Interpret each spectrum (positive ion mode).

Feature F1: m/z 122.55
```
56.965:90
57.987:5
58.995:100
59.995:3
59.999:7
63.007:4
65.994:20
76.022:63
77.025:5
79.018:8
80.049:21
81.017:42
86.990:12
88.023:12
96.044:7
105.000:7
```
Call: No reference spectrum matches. No formula scored well. Eluted at 15.8 min.

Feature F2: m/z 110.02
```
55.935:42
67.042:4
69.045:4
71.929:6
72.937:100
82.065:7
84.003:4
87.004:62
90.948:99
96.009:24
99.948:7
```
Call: Likely inorganic or metal-containing ion. Eluted at 15.7 min.

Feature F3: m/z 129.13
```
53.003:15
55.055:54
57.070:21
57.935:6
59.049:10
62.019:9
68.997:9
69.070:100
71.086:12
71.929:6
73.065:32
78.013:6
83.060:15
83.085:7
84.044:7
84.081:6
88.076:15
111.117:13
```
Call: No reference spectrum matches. No formula scored well. Eluted at 15.7 min.

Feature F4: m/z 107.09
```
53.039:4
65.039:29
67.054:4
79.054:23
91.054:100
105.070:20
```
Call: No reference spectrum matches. No formula scored well. Eluted at 15.7 min.

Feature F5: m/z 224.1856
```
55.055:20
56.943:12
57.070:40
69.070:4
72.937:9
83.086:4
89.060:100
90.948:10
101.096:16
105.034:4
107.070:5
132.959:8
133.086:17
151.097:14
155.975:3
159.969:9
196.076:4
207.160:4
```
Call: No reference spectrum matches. No formula scored well. By mass alone: 151.097 C6H15O4+. Eluted at 15.8 min.

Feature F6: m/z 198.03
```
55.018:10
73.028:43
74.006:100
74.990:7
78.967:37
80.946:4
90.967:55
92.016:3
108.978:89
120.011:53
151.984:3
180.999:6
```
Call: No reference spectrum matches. No formula scored well. By mass alone: 55.018 C3H3O+. Eluted at 15.8 min.

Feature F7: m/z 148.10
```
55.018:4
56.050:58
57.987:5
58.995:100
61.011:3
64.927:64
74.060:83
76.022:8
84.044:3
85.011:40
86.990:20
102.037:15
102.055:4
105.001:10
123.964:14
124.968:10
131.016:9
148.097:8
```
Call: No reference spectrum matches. No formula scored well. Eluted at 15.8 min.

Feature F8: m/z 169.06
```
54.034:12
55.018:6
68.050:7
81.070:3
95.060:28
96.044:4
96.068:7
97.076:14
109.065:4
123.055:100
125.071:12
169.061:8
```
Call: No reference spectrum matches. No formula scored well. By mass alone: 125.071 C6H9N2O+, 123.055 C6H7N2O+, 97.076 C5H9N2+, 95.060 C5H7N2+, 68.050 C4H6N+, 55.018 C3H3O+, 54.034 C3H4N+. Eluted at 15.8 min.

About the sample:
MS platform: Q Exactive
Run type: standard
Material: metabolite standard mixture 3 (sugars, organic acids, phosphates, nucleotides)
Method: MS/MS fragmentation, positive mode
Project: Glasgow Polyomics Metabolite Standards (mainly amino acid, sugar, nucleotide, and TCA cycle metabolism) measured with pHILIC and HILIC gradients
Keywords: Metabolite Standards, Reference Compounds, Amino acids, Sugars, TCA cycle intermediates, pHILIC
MassIVE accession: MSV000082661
